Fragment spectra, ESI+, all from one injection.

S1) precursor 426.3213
81.0701; 10.2 C6H9+
95.0855; 9.8 C7H11+
133.1010; 8.3 C10H13+
135.1169; 8.1 C10H15+
145.1011; 12.1 C11H13+
147.1168; 12.2 C11H15+
149.1324; 8.3 C11H17+
159.1167; 21.6 C12H15+
161.1326; 13.3 C12H17+
319.2424; 8.7
337.2526; 41.5 C24H33O+ (H11NO4 lost)
355.2633; 100.0 C24H35O2+ (H9NO3 lost)
356.2656; 14.3
373.2746; 37.7 C24H37O3+ (2 H2O + NH3 lost)
What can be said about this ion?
[M+NH4]+ of C24H40O5, probably Muricholic acid, CC(CCC(=O)O)C1CCC2C3C(O)C(O)C4CC(O)CCC4(C)C3CCC12C. Confidence 0.73. It comes off at 272 s.
Chance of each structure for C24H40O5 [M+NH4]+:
  Muricholic acid, CC(CCC(=O)O)C1CCC2C3C(O)C(O)C4CC(O)CCC4(C)C3CCC12C, p=0.73
  CC(CCC(=O)O)C1CCC2C3C(O)CC4CC(O)CCC4(C)C3C(O)CC12C, p=0.05
  not listed, p=0.22

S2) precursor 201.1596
57.0704; 72.2 C4H9+
61.0401; 35.3
71.0859; 100.0 C5H11+
72.0890; 2.9
93.1122; 1.6
102.1412; 1.6
113.1328; 6.1 C8H17+ (C2H4N2O2 lost)
119.0850; 2.0
145.1013; 6.2
173.1329; 2.0
198.9316; 1.6
201.1634; 22.9
What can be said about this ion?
C10H21N2O2+; most likely C10H20N2O2 as [M+H]+. No structure assigned. Confidence 0.89. It comes off at 274 s.

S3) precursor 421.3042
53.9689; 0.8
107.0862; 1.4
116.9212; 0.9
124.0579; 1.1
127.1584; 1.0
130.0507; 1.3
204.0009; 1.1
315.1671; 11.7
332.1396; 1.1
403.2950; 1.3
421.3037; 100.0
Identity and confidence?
Best ion formula, uncertain: C24H41N2O4+. A better scan would help confirm this. It comes off at 274 s.

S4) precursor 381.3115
58.0657; 21.5 C3H8N+
67.0546; 11.2 C5H7+
70.0655; 100.0 C4H8N+
81.0701; 23.4 C6H9+
88.0758; 12.4 C4H10NO+
93.0701; 4.2 C7H9+
95.0857; 20.9 C7H11+
109.1012; 6.2 C8H13+
123.1168; 5.6 C9H15+
231.2115; 6.0 C17H27+
316.2630; 11.7 C21H34NO+ (CH7NO2 lost)
334.2745; 14.3 C21H36NO2+ (CH5NO lost)
363.3009; 66.0 C22H39N2O2+ (H2O lost)
381.3134; 35.5 C22H41N2O3+ (precursor)
Best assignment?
C22H41N2O3+; most likely C22H40N2O3 as [M+H]+. No structure assigned. Confidence 0.81. It comes off at 275 s.

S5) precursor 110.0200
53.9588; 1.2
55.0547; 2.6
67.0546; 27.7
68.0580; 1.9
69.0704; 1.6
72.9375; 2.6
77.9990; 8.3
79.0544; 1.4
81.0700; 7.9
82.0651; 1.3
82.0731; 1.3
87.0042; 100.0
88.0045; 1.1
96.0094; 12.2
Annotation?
Likely magnesium adduct ion: MgC2H4N3O+. A better scan would help confirm this. Confidence 0.90. It comes off at 275 s.

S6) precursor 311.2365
81.0702; 7.2 C6H9+
95.0858; 7.8 C7H11+
105.0703; 3.7 C8H9+
109.1012; 3.4 C8H13+
145.1015; 7.8 C11H13+
147.1171; 4.0 C11H15+
159.1168; 5.4 C12H15+
171.1172; 3.7 C13H15+
253.1947; 29.3 C19H25+ (C3H6O lost)
255.2118; 12.6
283.2092; 4.4
283.2434; 15.6
293.2261; 31.6 C22H29+ (H2O lost)
311.2384; 100.0 C22H31O+ (precursor)
Identity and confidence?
Best ion formula, uncertain: C22H31O+. Confidence 0.50. It comes off at 275 s.
Chance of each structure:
  CC(C=O)C1CCC2C3=CC=C4CC(O)CCC4(C)C3CCC21C as [M+H-H2O]+, p=0.29
  CC(C=O)C1CCC2C3C(O)C=C4CC(O)CCC4(C)C3CCC12C as [M+H-2H2O]+, p=0.06
  CC(C(=O)O)C1CCC2C3CCC4=CCC=CC4(C)C3CCC12C as [M+H-H2O]+, p=0.06
  not listed, p=0.59

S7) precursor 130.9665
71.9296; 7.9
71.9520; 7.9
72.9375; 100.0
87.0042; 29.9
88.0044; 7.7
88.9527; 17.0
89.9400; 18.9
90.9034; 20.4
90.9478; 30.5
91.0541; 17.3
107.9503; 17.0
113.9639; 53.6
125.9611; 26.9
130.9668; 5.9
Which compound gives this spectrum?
Likely inorganic or metal-containing ion. Confidence 0.80. It comes off at 278 s.

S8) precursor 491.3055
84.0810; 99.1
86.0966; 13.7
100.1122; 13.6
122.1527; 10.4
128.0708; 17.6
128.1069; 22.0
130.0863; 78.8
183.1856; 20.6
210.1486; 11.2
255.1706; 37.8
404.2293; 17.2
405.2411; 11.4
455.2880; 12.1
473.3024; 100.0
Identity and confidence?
By mass alone: 130.0863 C6H12NO2+, 128.1069 C7H14NO+, 128.0708 C6H10NO2+, 100.1122 C6H14N+, 86.0966 C5H12N+, 84.0810 C5H10N+. No confident formula. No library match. It comes off at 279 s.

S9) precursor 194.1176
58.0656; 19.6 C3H8N+
70.9421; 2.6
71.9522; 17.3
107.0491; 3.2 C7H7O+ (C4H9NO lost)
111.9685; 14.0
112.9670; 3.0
112.9783; 6.7
129.9791; 3.9
130.9778; 1.2
130.9889; 7.5
135.0441; 60.8 C8H7O2+ (C3H9N lost)
136.0478; 2.4
148.9774; 3.3
194.1176; 100.0 C11H16NO2+ (precursor)
Which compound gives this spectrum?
C11H16NO2+; most likely C11H16NO2 as [M]+. No structure assigned. Confidence 0.81. It comes off at 280 s.
Chance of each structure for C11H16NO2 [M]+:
  (4-carboxyphenyl)methyl-trimethylazanium, C[N+](C)(C)Cc1ccc(C(=O)O)cc1, p=0.48
  (3-carboxyphenyl)methyl-trimethylazanium, C[N+](C)(C)Cc1cccc(C(=O)O)c1, p=0.03
  not listed, p=0.49

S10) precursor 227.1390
69.0336; 2.4
82.8703; 1.5
84.9654; 1.4
86.0600; 3.3
97.0285; 15.5 C5H5O2+
101.0300; 1.3
114.0550; 5.7 C5H8NO2+
129.0658; 11.2 C5H9N2O2+ (C6H10O lost)
157.0609; 100.0 C6H9N2O3+ (*C1(CC)C(=O)NC(=O)NC1=O)
171.1165; 2.0
227.1398; 2.4 C11H19N2O3+ (precursor)
What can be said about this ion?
[M+H]+ of C11H18N2O3, probably pentobarbital, CCCC(C)C1(CC)C(=O)NC(=O)NC1=O. Likely class: Azolidines. Confidence 0.74. It comes off at 280 s.
Chance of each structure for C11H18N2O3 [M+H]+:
  pentobarbital, CCCC(C)C1(CC)C(=O)NC(=O)NC1=O, p=0.74
  not listed, p=0.26

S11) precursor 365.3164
67.0549; 6.7 C5H7+
70.0654; 25.4 C4H8N+
72.0810; 79.0 C4H10N+
79.0544; 3.3 C6H7+
81.0702; 11.4 C6H9+
91.0546; 4.1 C7H7+
93.0701; 5.5 C7H9+
95.0858; 7.3 C7H11+
98.0606; 4.3 C5H8NO+
105.0701; 3.3 C8H9+
109.1014; 4.3 C8H13+
348.2893; 73.8 C22H38NO2+ (NH3 lost)
349.2956; 11.9
365.3153; 100.0 C22H41N2O2+ (precursor)
Annotation?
Tentatively the lipid FA 18:3;O amide of putrescine (C22H40N2O2, [M+H]+). Confidence 0.84. It comes off at 280 s.

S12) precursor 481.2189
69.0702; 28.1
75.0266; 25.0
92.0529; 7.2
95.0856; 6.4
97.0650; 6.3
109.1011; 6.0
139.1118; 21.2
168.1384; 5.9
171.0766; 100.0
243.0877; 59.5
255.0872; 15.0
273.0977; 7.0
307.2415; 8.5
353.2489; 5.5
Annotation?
By mass alone: 171.0766 C7H11N2O3+, 168.1384 C10H18NO+, 139.1118 C9H15O+, 109.1011 C8H13+, 97.0650 C6H9O+, 95.0856 C7H11+, 69.0702 C5H9+. Formula candidates: C24H37N2O4S2+, score 0.17. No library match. It comes off at 282 s.

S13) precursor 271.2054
84.9600; 7.1
93.0704; 5.5 C7H9+
95.0860; 15.6 C7H11+
107.0856; 6.4 C8H11+
143.0860; 5.7 C11H11+
145.1016; 8.8 C11H13+
147.1173; 16.8 C11H15+
159.1176; 7.8 C12H15+
173.1328; 5.5 C13H17+ (C6H10O lost)
177.1280; 6.8 C12H17O+ (C7H10 lost)
213.1646; 6.2 C16H21+ (C3H6O lost)
253.1931; 24.7
254.2489; 5.7
271.2060; 100.0 C19H27O+ (precursor)
What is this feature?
Composition C19H27O+; not identified further. Confidence 1.00. It comes off at 282 s.
Chance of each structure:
  androstanedione, CC12CCC3C(CCC4CC(=O)CCC43C)C1CCC2=O as [M+H-H2O]+, p=0.34
  CC12CCC3C(=CC=C4CCCCC43C)C1CCC2=O as [M+H]+, p=0.18
  CC12CCC3C(CC=C4C=CCCC43C)C1CC(=O)C2 as [M+H]+, p=0.06
  CC12CCCC1C1CCC3CC(=O)CCC3(C)C1CC2=O as [M+H-H2O]+, p=0.04
  not listed, p=0.38

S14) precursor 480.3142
69.0702; 31.9 C5H9+
75.0266; 40.8 C3H7S+
95.0855; 28.7 C7H11+
139.1123; 22.7 C9H15O+
159.1176; 18.0 C12H15+
171.0766; 100.0
209.1337; 20.7
211.1487; 18.2 C16H19+
243.0879; 66.4
307.2415; 52.1
325.2507; 31.3
335.2364; 45.9 C24H31O+
353.2497; 29.8 C21H37O2S+
480.3145; 62.3 C27H46NO4S+ (precursor)
What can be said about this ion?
Best ion formula, uncertain: C27H46NO4S+. Confidence 0.66. It comes off at 283 s.

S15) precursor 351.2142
148.9556; 7.3
318.2572; 6.1
333.2036; 48.7 C18H30NaO4+ (H2O lost)
351.2143; 100.0 C18H32NaO5+ (precursor)
Identity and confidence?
Best ion formula, uncertain: C18H32NaO5+. Confidence 0.72. It comes off at 284 s.

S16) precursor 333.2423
81.0699; 39.5 C6H9+
95.0855; 92.3 C7H11+
107.0857; 55.3 C8H11+
109.1011; 46.6 C8H13+
119.0855; 39.3 C9H11+
121.1013; 53.5 C9H13+
133.1012; 35.1 C10H13+
135.1170; 56.5 C10H15+
147.1168; 56.2 C11H15+
255.2114; 66.5 C19H27+ (C2H6O3 lost)
273.2207; 61.8 C19H29O+ (C2H4O2 lost)
297.2200; 75.6
315.2319; 100.0 C21H31O2+ (H2O lost)
333.2421; 66.8 C21H33O3+ (precursor)
What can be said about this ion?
C21H33O3+; most likely C21H32O3 as [M+H]+. No structure assigned. Confidence 0.86. It comes off at 288 s.
Chance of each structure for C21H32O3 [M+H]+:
  Alfaxalone, CC(=O)C1CCC2C3CCC4CC(O)CCC4(C)C3C(=O)CC12C, p=0.24
  CC(=O)C1CCC2C3CCC4CCC(O)CC4(C)C3C(=O)CC12C, p=0.06
  CC(=O)C1CCC2C3CCC4CCCC(O)C4(C)C3C(=O)CC12C, p=0.05
  CC(=O)C1CCC2C3CCC4CC(O)C(=O)CC4(C)C3CCC12C, p=0.05
  CC(=O)C1CCC2(C)C(CCC3C4CCC(=O)OC4(C)CCC32)C1 (in silico), p=0.03
  not listed, p=0.57

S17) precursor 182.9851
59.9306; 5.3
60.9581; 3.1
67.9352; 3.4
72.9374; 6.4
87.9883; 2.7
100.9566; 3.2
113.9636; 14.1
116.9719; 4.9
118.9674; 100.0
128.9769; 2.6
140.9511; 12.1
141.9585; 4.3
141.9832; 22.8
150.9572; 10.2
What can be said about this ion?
Likely inorganic or metal-containing ion. Confidence 0.80. It comes off at 292 s.

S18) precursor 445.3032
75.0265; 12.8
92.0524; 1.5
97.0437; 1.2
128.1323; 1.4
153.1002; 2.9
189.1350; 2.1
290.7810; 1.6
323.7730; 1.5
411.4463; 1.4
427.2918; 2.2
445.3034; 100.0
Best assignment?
Best ion formula, uncertain: C24H42N2NaO4+. A better scan would help confirm this. It comes off at 292 s.

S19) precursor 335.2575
81.0700; 57.1 C6H9+
93.0699; 52.1 C7H9+
95.0854; 82.3 C7H11+
107.0854; 67.6 C8H11+
109.1014; 74.9 C8H13+
121.1013; 49.9 C9H13+
133.1011; 42.7 C10H13+
135.1168; 74.0 C10H15+
147.1168; 68.8 C11H15+
149.1324; 67.7 C11H17+
281.2264; 37.0 C21H29+ (3 H2O lost)
299.2363; 100.0 C21H31O+ (2 H2O lost)
317.2477; 36.6 C21H33O2+ (H2O lost)
335.2601; 55.4 C21H35O3+ (precursor)
What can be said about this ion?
Tentatively 11-Keto-pregnanediol, CC(O)C1CCC2C3CCC4CC(O)CCC4(C)C3C(=O)CC12C or a related isomer (C21H34O3, [M+H]+). Confidence 0.64. It comes off at 294 s.
Chance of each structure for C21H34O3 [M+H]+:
  11-Keto-pregnanediol, CC(O)C1CCC2C3CCC4CC(O)CCC4(C)C3C(=O)CC12C, p=0.11
  not listed, p=0.89

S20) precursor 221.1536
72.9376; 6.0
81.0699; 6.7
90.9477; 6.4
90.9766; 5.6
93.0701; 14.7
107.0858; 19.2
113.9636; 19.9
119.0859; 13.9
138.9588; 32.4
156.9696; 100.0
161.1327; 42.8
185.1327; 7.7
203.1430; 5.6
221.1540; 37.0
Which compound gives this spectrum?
C14H21O2+; most likely C14H20O2 as [M+H]+. No structure assigned. Much of the strong signal is not assigned to this ion. It comes off at 300 s.

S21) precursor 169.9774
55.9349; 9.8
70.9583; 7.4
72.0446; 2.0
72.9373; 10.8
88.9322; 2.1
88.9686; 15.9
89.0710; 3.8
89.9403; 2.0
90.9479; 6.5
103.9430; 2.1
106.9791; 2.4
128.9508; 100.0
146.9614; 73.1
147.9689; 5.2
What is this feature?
Likely inorganic or metal-containing ion. Confidence 0.80. It comes off at 302 s.

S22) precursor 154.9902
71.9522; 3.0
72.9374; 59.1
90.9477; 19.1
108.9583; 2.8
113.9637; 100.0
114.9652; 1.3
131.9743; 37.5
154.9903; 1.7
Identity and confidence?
Likely inorganic or metal-containing ion. Confidence 0.80. It comes off at 303 s.

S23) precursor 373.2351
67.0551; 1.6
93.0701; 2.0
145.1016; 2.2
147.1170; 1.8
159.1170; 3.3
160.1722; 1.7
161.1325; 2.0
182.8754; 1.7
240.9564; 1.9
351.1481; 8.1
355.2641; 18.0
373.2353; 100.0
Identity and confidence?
Best ion formula, uncertain: C21H34NaO4+. It comes off at 304 s.

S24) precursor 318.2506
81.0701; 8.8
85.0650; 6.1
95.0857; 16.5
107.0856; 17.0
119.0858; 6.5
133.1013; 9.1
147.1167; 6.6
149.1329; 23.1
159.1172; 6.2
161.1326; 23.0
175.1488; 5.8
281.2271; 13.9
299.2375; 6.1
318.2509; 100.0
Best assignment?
Best ion formula, uncertain: C21H33O2+. What was isolated is the M+1 isotope of that ion. Confidence 0.66. It comes off at 305 s.

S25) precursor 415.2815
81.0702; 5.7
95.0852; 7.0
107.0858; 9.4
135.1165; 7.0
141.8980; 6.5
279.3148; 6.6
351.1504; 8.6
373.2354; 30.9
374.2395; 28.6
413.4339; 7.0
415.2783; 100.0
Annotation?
Neutral losses: C3H6 to 373.2354. By mass alone: 135.1165 C10H15+, 107.0858 C8H11+, 95.0852 C7H11+, 81.0702 C6H9+. No confident formula. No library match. It comes off at 305 s.

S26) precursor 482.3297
64.0171; 4.1
69.9615; 4.1
75.0266; 100.0 C3H7S+
92.0528; 21.4 C3H10NS+
159.1175; 5.8 C12H15+
209.1328; 7.7 C16H17+
213.1643; 7.8 C16H21+
319.2404; 6.4
337.2508; 21.4
337.8915; 4.8
380.2938; 5.5 C26H38NO+
428.3012; 43.6
429.3002; 8.7
Identity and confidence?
Tentatively CSCCNC(=O)CCC(C)C1CCC2C3C(O)CC4CC(O)CCC4(C)C3CC(O)C12C (C27H47NO4S, [M+H]+). Likely class: Steroids and steroid derivatives. Confidence 0.51. It comes off at 308 s.
Chance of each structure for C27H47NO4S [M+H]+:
  CSCCNC(=O)CCC(C)C1CCC2C3C(O)CC4CC(O)CCC4(C)C3CC(O)C12C, p=0.51
  CSCCNC(=O)CCC(C)C1CCC2C3C(O)C(O)C4CC(O)CCC4(C)C3CCC12C, p=0.23
  not listed, p=0.26

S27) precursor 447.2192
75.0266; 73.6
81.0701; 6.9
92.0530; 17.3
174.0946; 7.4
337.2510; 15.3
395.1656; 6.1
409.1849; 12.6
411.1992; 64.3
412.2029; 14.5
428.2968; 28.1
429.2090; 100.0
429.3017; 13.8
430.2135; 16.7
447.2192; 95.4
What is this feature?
Neutral losses: H2O to 429.2090, 2 H2O to 411.1992. By mass alone: 81.0701 C6H9+. No confident formula. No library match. It comes off at 308 s.

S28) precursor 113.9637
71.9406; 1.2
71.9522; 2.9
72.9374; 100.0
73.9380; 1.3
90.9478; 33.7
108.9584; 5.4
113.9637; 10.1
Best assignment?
Likely iron adduct ion: FeC2H4NO+. Confidence 0.97. It comes off at 309 s.

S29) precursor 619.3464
148.0733; 26.3 C7H11NNaO+
184.0731; 1.2
202.0838; 98.2 C10H13NNaO2+
203.0871; 5.1
315.1674; 100.0
316.1718; 9.6
327.1678; 18.6 C17H24N2NaO3+
328.1700; 1.3
619.3408; 1.0 C33H48N4NaO6+ (precursor)
Identity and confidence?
[M+Na]+ of C33H48N4O6, probably Stercobilinogen, CCC1C(=O)NC(Cc2[nH]c(Cc3[nH]c(CC4NC(=O)C(C)C4CC)c(C)c3CCC(=O)O)c(CCC(=O)O)c2C)C1C. Confidence 0.77. It comes off at 310 s.
Chance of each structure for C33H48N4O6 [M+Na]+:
  Stercobilinogen, CCC1C(=O)NC(Cc2[nH]c(Cc3[nH]c(CC4NC(=O)C(C)C4CC)c(C)c3CCC(=O)O)c(CCC(=O)O)c2C)C1C, p=0.77
  not listed, p=0.23

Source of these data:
Source: Rattus
Mass spectrometer: Q Exactive
Preparation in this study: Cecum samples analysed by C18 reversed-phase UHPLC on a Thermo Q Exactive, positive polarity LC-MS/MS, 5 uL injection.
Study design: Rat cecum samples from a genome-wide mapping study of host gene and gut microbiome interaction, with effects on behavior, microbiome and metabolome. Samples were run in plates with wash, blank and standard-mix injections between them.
Material: cecum
Method: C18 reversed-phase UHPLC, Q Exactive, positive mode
Dataset: SEED - Rat Cecum
MassIVE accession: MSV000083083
